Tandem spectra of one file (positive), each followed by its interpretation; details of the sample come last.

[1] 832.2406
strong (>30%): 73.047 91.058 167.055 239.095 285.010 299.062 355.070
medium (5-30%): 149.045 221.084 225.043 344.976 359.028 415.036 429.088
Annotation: Reads as siloxane background ion. Confidence 0.95. Elutes at 728 s.

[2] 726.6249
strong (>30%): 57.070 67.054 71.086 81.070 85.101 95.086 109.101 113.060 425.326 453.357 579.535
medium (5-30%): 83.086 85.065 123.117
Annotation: Ion formula probably C43H84NO7+. Elutes at 729 s.
Peaks: m/z 57.070 C4H9+; m/z 67.054 C5H7+; m/z 71.086 C5H11+; m/z 81.070 C6H9+; m/z 83.086 C6H11+; m/z 85.065 C5H9O+; m/z 85.101 C6H13+; m/z 95.086 C7H11+; m/z 109.101 C8H13+; m/z 113.060 C6H9O2+; m/z 123.117 C9H15+; m/z 425.326 C25H45O5+; m/z 453.357 C27H49O5+; m/z 579.535 C37H71O4+ (loss of C6H13NO3)

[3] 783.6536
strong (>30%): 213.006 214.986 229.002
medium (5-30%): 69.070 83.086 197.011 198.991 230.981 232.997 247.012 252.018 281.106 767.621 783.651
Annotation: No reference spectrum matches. Formula: undetermined. Low-mass fragments fit 83.086 C6H11+, 69.070 C5H9+. Elutes at 731 s.

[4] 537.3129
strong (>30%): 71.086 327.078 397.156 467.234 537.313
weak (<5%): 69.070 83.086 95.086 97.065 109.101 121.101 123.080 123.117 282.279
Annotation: Likely formula C33H45O4P ([M+H]+, ion C33H46O4P+). Confidence 0.76. Elutes at 732 s.
Peaks: m/z 71.086 C5H11+; m/z 95.086 C7H11+; m/z 97.065 C6H9O+; m/z 109.101 C8H13+; m/z 123.117 C9H15+; m/z 327.078 C18H16O4P+; m/z 397.156 C23H26O4P+ (loss of C10H20); m/z 467.234 C28H36O4P+ (loss of C5H10); m/z 537.313 C33H46O4P+ precursor
Structure candidates for C33H45O4P [M+H]+, most likely first: tris[4-(2-methylbutan-2-yl)phenyl] phosphate, CCC(C)(C)c1ccc(OP(=O)(Oc2ccc(C(C)(C)CC)cc2)Oc2ccc(C(C)(C)CC)cc2)cc1 (0.49); tris[2-(2-methylbutan-2-yl)phenyl] phosphate, CCC(C)(C)c1ccccc1OP(=O)(Oc1ccccc1C(C)(C)CC)Oc1ccccc1C(C)(C)CC (0.05); other (0.46)

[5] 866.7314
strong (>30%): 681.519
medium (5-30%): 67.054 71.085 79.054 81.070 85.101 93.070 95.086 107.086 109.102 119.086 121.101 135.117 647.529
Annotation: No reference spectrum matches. Formula: undetermined. Low-mass fragments fit 135.117 C10H15+, 119.086 C9H11+, 109.102 C8H13+, 107.086 C8H11+, 95.086 C7H11+, 93.070 C7H9+, 85.101 C6H13+, 81.070 C6H9+, 79.054 C6H7+, 71.085 C5H11+, 67.054 C5H7+. Elutes at 735 s.

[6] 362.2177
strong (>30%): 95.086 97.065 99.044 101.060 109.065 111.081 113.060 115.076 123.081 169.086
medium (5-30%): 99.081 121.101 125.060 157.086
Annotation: Likely formula C17H28O7 ([M+NH4]+, ion C17H32NO7+). Confidence 0.86. Elutes at 736 s.
Peaks: m/z 95.086 C7H11+; m/z 97.065 C6H9O+; m/z 99.044 C5H7O2+; m/z 99.081 C6H11O+; m/z 101.060 C5H9O2+; m/z 109.065 C7H9O+; m/z 111.081 C7H11O+; m/z 113.060 C6H9O2+; m/z 115.076 C6H11O2+; m/z 125.060 C7H9O2+; m/z 157.086 C8H13O3+; m/z 169.086 C9H13O3+ (loss of C8H19NO4)

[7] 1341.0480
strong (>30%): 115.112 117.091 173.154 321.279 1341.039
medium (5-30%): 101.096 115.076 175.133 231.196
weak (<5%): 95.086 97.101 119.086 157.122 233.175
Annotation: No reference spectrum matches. Formula: undetermined. Low-mass fragments fit 173.154 C10H21O2+, 117.091 C6H13O2+, 115.112 C7H15O+, 115.076 C6H11O2+, 101.096 C6H13O+. Elutes at 741 s.

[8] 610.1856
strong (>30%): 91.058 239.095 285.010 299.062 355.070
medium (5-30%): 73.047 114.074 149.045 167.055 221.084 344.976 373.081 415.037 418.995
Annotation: Reads as siloxane background ion. Confidence 0.95. Elutes at 741 s.

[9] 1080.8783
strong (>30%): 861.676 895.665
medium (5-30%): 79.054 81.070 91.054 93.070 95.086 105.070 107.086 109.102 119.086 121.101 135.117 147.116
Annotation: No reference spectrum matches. Formula: undetermined. Low-mass fragments fit 147.116 C11H15+, 135.117 C10H15+, 119.086 C9H11+, 109.102 C8H13+, 107.086 C8H11+, 105.070 C8H9+, 95.086 C7H11+, 93.070 C7H9+, 91.054 C7H7+, 81.070 C6H9+, 79.054 C6H7+. Elutes at 763 s.

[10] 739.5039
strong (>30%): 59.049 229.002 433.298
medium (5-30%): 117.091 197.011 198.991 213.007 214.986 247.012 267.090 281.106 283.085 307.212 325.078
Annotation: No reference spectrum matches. Formula candidates: C40H72N2O8P+ 0.43. Low-mass fragments fit 117.091 C6H13O2+, 59.049 C3H7O+. Elutes at 766 s.

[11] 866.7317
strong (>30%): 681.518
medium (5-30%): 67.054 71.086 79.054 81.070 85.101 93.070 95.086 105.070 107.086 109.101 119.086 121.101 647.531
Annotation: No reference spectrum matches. Formula: undetermined. Low-mass fragments fit 119.086 C9H11+, 109.101 C8H13+, 107.086 C8H11+, 105.070 C8H9+, 95.086 C7H11+, 93.070 C7H9+, 85.101 C6H13+, 81.070 C6H9+, 79.054 C6H7+, 71.086 C5H11+, 67.054 C5H7+. Elutes at 774 s.

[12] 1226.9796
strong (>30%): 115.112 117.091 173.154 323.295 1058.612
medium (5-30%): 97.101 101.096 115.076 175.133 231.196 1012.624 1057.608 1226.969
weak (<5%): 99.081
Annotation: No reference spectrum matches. Formula: undetermined. Low-mass fragments fit 173.154 C10H21O2+, 117.091 C6H13O2+, 115.112 C7H15O+, 115.076 C6H11O2+, 101.096 C6H13O+, 97.101 C7H13+. Elutes at 778 s.

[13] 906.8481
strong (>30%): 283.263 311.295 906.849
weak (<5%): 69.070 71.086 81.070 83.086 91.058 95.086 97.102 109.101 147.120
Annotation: Ion formula probably C57H112NO6+. Elutes at 778 s.
Peaks: m/z 95.086 C7H11+; m/z 283.263 C18H35O2+; m/z 311.295 C20H39O2+; m/z 906.849 C57H112NO6+ precursor

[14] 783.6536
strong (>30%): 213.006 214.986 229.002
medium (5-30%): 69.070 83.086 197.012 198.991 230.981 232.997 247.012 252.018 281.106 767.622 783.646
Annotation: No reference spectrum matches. Formula: undetermined. Low-mass fragments fit 83.086 C6H11+, 69.070 C5H9+. Elutes at 781 s.

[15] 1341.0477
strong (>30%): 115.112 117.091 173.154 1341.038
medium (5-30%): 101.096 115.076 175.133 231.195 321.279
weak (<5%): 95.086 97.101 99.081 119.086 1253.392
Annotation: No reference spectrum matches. Formula: undetermined. Low-mass fragments fit 173.154 C10H21O2+, 117.091 C6H13O2+, 115.112 C7H15O+, 115.076 C6H11O2+, 101.096 C6H13O+. Elutes at 792 s.

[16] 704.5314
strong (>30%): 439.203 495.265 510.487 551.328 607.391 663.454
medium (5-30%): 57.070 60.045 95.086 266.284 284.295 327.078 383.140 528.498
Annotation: Ion formula C38H74NO10+; adduct and structure open. This scan alone may not settle the call. Much of the strong signal is not assigned to this ion. Elutes at 793 s.

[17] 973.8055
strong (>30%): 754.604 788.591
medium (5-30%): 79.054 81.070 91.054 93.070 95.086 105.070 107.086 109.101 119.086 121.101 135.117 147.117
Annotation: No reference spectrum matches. Formula: undetermined. Low-mass fragments fit 147.117 C11H15+, 135.117 C10H15+, 119.086 C9H11+, 109.101 C8H13+, 107.086 C8H11+, 105.070 C8H9+, 95.086 C7H11+, 93.070 C7H9+, 91.054 C7H7+, 81.070 C6H9+, 79.054 C6H7+. Elutes at 794 s.

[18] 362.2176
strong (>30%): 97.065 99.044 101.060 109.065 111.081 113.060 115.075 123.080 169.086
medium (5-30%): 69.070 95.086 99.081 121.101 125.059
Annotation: Likely formula C17H28O7 ([M+NH4]+, ion C17H32NO7+). Confidence 0.86. Elutes at 795 s.
Peaks: m/z 69.070 C5H9+; m/z 95.086 C7H11+; m/z 97.065 C6H9O+; m/z 99.044 C5H7O2+; m/z 99.081 C6H11O+; m/z 101.060 C5H9O2+; m/z 109.065 C7H9O+; m/z 111.081 C7H11O+; m/z 113.060 C6H9O2+; m/z 115.075 C6H11O2+; m/z 125.059 C7H9O2+; m/z 169.086 C9H13O3+ (loss of C8H19NO4)

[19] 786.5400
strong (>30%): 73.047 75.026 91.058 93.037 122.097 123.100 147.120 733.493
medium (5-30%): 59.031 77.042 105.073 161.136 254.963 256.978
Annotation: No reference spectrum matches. Formula: undetermined. Low-mass fragments fit 122.097 C8H12N+. Elutes at 799 s.

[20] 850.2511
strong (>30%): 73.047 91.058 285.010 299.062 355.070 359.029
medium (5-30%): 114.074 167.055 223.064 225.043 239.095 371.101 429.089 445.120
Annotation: Reads as siloxane background ion. Confidence 0.95. Elutes at 801 s.

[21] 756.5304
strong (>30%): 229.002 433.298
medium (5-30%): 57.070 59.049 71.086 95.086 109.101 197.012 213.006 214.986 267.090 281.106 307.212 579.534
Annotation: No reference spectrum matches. Formula: undetermined. Low-mass fragments fit 109.101 C8H13+, 95.086 C7H11+, 71.086 C5H11+, 59.049 C3H7O+, 57.070 C4H9+. Elutes at 811 s.

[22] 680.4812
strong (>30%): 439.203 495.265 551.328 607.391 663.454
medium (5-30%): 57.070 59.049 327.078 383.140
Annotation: [M+NH4]+ of C42H63O4P, probably Tris(2,4-di-tert-butylphenyl)phosphate, CC(C)(C)c1ccc(OP(=O)(Oc2ccc(C(C)(C)C)cc2C(C)(C)C)Oc2ccc(C(C)(C)C)cc2C(C)(C)C)c(C(C)(C)C)c1. Likely class: Organic phosphoric acids and derivatives. Confidence 0.84. Elutes at 813 s.
Peaks: m/z 57.070 C4H9+ (piece *C(C)(C)C); m/z 59.049 C3H7O+; m/z 327.078 C18H16O4P+; m/z 383.140 C22H24O4P+; m/z 439.203 C26H32O4P+; m/z 495.265 C30H40O4P+ (loss of C12H27N); m/z 551.328 C34H48O4P+ (loss of C8H19N); m/z 607.391 C38H56O4P+ (loss of C4H11N); m/z 663.454 C42H64O4P+ (loss of NH3)
Structure candidates for C42H63O4P [M+NH4]+, most likely first: Tris(2,4-di-tert-butylphenyl)phosphate, CC(C)(C)c1ccc(OP(=O)(Oc2ccc(C(C)(C)C)cc2C(C)(C)C)Oc2ccc(C(C)(C)C)cc2C(C)(C)C)c(C(C)(C)C)c1 (0.84); other (0.16)

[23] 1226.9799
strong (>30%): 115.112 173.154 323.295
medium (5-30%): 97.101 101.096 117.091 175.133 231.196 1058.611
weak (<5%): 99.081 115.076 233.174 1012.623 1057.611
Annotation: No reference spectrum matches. Formula: undetermined. Low-mass fragments fit 173.154 C10H21O2+, 117.091 C6H13O2+, 115.112 C7H15O+, 101.096 C6H13O+, 97.101 C7H13+. Elutes at 816 s.

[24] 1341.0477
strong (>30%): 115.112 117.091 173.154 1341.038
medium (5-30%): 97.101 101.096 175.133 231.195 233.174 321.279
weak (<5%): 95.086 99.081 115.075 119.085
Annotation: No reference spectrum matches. Formula: undetermined. Low-mass fragments fit 173.154 C10H21O2+, 117.091 C6H13O2+, 115.112 C7H15O+, 101.096 C6H13O+, 97.101 C7H13+. Elutes at 817 s.

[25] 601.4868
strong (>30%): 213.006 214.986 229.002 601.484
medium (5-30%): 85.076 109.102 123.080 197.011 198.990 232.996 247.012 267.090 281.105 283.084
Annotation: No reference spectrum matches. Formula: undetermined. Low-mass fragments fit 109.102 C8H13+, 85.076 C4H9N2+. Elutes at 829 s.

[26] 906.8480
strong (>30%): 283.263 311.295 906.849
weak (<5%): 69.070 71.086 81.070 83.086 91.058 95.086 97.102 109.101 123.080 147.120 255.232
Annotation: Ion formula probably C57H112NO6+. Elutes at 830 s.
Peaks: m/z 95.086 C7H11+; m/z 283.263 C18H35O2+; m/z 311.295 C20H39O2+; m/z 906.849 C57H112NO6+ precursor

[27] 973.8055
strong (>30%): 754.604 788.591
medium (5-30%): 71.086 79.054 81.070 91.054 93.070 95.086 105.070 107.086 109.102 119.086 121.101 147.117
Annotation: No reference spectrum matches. Formula: undetermined. Low-mass fragments fit 147.117 C11H15+, 119.086 C9H11+, 109.102 C8H13+, 107.086 C8H11+, 105.070 C8H9+, 95.086 C7H11+, 93.070 C7H9+, 91.054 C7H7+, 81.070 C6H9+, 79.054 C6H7+, 71.086 C5H11+. Elutes at 832 s.

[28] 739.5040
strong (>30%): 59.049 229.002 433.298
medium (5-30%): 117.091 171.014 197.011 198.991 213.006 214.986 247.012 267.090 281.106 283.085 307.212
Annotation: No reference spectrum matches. Formula candidates: C38H75O11S+ 0.13. Low-mass fragments fit 117.091 C6H13O2+, 59.049 C3H7O+. Elutes at 832 s.

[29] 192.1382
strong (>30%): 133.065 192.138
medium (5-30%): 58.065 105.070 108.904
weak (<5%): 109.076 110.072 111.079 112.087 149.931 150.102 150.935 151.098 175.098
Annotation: Likely formula C12H18NO ([M]+, ion C12H18NO+). Confidence 0.75. Elutes at 833 s.
Peaks: m/z 58.065 C3H8N+ (loss of C9H10O); m/z 105.070 C8H9+ (loss of C4H9NO); m/z 133.065 C9H9O+ (loss of C3H9N); m/z 192.138 C12H18NO+ precursor
Structure candidates for C12H18NO [M]+, most likely first: (4-acetylphenyl)methyl-trimethylazanium, CC(=O)c1ccc(C[N+](C)(C)C)cc1 (0.26); other (0.74)

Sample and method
Source given for the study: environmental samples
Mass spectrometer: Q Exactive
Extract: solid phase extraction (PPL)
Method: positive mode, MS2 DDA, Q Exactive
Material: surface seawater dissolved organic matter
Setting: pier surface seawater
Study: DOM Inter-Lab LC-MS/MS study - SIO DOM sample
